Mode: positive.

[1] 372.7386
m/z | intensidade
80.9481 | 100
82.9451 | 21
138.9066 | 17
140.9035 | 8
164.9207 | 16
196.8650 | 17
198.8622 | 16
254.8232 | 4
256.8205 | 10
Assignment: Reads as inorganic or metal-containing ion. Estimated probability 0.80. RT 41 s.

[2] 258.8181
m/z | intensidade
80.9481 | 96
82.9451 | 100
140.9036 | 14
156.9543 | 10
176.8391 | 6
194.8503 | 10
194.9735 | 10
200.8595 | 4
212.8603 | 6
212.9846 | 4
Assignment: Reads as inorganic or metal-containing ion. Estimated probability 0.80. RT 42 s.

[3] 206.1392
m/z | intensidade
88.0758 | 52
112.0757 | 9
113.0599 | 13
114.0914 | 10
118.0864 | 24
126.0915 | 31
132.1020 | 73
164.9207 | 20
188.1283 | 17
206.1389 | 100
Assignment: C9H20NO4+; most likely C9H19NO4 as [M+H]+. No structure assigned. Estimated probability 0.77. RT 42 s.
Annotated peaks: 88.0758: C4H10NO+; 112.0757: C6H10NO+ (C3H10O3 lost); 113.0599: C6H9O2+ (C3H11NO2 lost); 114.0914: C6H12NO+ (C3H8O3 lost); 118.0864: C5H12NO2+ (C4H8O2 lost); 126.0915: C7H12NO+ (C2H8O3 lost); 132.1020: C6H14NO2+ (C3H6O2 lost); 188.1283: C9H18NO3+ (H2O lost); 206.1389: C9H20NO4+ (precursor)

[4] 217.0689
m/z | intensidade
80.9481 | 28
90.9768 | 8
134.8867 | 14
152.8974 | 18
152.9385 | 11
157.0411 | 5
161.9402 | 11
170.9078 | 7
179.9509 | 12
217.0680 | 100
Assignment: Reads as inorganic or metal-containing ion. This scan alone may not settle the call. Estimated probability 0.78. RT 43 s.

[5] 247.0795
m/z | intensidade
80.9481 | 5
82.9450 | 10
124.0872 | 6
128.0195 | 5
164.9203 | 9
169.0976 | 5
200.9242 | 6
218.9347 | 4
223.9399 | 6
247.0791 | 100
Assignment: Tentative composition C8H16NaO7+. This scan alone may not settle the call. RT 43 s.

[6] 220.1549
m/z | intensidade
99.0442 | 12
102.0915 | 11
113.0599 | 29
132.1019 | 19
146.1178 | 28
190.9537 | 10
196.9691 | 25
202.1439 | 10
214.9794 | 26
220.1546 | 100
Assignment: C10H22NO4+; most likely C10H21NO4 as [M+H]+. No structure assigned. Estimated probability 0.82. RT 44 s.
Annotated peaks: 99.0442: C5H7O2+; 102.0915: C5H12NO+; 113.0599: C6H9O2+; 132.1019: C6H14NO2+ (C4H8O2 lost); 146.1178: C7H16NO2+ (C3H6O2 lost); 202.1439: C10H20NO3+ (H2O lost); 220.1546: C10H22NO4+ (precursor)

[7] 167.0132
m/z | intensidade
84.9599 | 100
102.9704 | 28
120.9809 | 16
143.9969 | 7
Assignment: Reads as inorganic or metal-containing ion. Estimated probability 0.80. RT 44 s.

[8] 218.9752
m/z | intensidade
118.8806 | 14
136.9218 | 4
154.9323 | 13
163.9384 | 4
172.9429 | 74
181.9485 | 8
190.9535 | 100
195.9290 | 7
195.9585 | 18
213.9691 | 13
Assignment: Reads as inorganic or metal-containing ion. Estimated probability 0.80. RT 46 s.

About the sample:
Source given for the study: environmental samples
Mass spectrometer: Q Exactive
Sample: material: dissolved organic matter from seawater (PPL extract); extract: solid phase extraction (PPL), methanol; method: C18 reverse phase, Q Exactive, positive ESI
Data set: Lab ETNP 2017 and 2018
